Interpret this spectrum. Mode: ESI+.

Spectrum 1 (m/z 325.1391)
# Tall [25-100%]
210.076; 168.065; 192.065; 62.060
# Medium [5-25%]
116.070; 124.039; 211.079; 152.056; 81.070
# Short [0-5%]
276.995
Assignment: Low-mass fragments fit 168.065 C8H10NO3+, 124.039 C6H6NO2+, 116.070 C5H10NO2+, 81.070 C6H9+, 62.060 C2H8NO+. Tentative formulas, best first: C15H21N2O6+ (score 0.43, explains 77%). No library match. tR 0.6 min.

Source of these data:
Source: Alternaria
Mass spectrometer: Q Exactive
Preparation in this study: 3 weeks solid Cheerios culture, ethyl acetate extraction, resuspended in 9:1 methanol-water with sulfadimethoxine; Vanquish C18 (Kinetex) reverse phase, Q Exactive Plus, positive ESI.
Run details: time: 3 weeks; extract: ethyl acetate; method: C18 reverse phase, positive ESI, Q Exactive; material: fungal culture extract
Dataset: Chemical and Genetic Fungal Diversity
